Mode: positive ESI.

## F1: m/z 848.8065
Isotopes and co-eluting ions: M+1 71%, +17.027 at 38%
95.085 31 C7H11+
109.101 19 C8H13+
200.085 15
254.191 16
308.961 16
310.327 15
445.004 17
526.375 19
549.488 72 C35H65O4+
563.503 100 C36H67O4+
577.522 22
589.524 30
-> C54H106NO5+; most likely C54H102O5 as [M+NH4]+. No structure assigned. Likely class: Glycerolipids. (p = 0.70). RT = 21.5 min Energy setting: 30.

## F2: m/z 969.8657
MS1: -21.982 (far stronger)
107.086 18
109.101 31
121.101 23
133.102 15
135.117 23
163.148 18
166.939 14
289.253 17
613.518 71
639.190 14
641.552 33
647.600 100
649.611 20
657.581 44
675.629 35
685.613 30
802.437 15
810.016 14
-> Best ion formula, uncertain: C62H114NO6+. What was isolated is the M+1 isotope of that ion. (p = 0.82). RT = 21.5 min Energy setting: 30.

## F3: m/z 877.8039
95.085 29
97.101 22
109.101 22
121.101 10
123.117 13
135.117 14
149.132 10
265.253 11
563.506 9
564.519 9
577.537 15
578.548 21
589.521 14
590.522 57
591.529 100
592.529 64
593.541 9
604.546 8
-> Composition C55H106NO6+; not identified further. Likely class: Glycerolipids. What was isolated is the M+1 isotope of that ion. (p = 0.98) The spectrum may be mixed. RT = 21.5 min Energy setting: 30.

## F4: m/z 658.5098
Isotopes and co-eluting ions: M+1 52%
89.060 77 C4H9O2+
133.086 100 C6H13O3+
177.112 29 C8H17O4+
229.924 8
229.959 9
-> C33H72NO11+; most likely C33H68O11 as [M+NH4]+. No structure assigned. Likely class: Organooxygen compounds. (p = 0.84). RT = 21.5 min Energy setting: 30.
Chance of each structure for C33H68O11 [M+NH4]+: C13-Alcohol-10-ethoxylate, CCCCCCCCCCCCCOCCOCCOCCOCCOCCOCCOCCOCCOCCOCCO, p=22% | other, p=78%

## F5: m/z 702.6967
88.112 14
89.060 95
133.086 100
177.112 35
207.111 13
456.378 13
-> By mass alone: 133.086 C6H13O3+, 89.060 C4H9O2+, 88.112 C5H14N+. The spectrum may be mixed. RT = 21.5 min Energy setting: 30.

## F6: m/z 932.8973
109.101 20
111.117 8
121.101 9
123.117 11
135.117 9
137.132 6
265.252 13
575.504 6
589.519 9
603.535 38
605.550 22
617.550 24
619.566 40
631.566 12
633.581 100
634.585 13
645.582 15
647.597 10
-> By mass alone: 137.132 C10H17+, 135.117 C10H15+, 123.117 C9H15+, 121.101 C9H13+, 111.117 C8H15+, 109.101 C8H13+. The spectrum may be mixed. RT = 21.5 min Energy setting: 30.

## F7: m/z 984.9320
107.086 26 C8H11+
109.101 37 C8H13+
112.840 19
121.101 47 C9H13+
123.117 27 C9H15+
131.086 21 C10H11+
135.116 33 C10H15+
141.876 18
163.149 20
202.862 17
542.723 17
627.534 100
659.602 45
661.613 92 C43H81O4+
662.612 19
671.608 19
685.622 74
687.625 49 C45H83O4+
-> Best ion formula, uncertain: C64H122NO5+. Another ion of the same compound would help confirm this. (p = 0.50) The spectrum may be mixed. RT = 21.5 min Energy setting: 30.

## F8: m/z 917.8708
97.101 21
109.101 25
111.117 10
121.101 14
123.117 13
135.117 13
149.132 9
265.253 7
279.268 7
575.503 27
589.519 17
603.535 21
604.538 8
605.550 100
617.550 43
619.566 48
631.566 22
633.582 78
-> Best ion formula, uncertain: C59H114NO5+. The spectrum may be mixed. RT = 21.5 min Energy setting: 30.

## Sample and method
Instrument: Thermo Orbitrap ID-X Tribrid
Sample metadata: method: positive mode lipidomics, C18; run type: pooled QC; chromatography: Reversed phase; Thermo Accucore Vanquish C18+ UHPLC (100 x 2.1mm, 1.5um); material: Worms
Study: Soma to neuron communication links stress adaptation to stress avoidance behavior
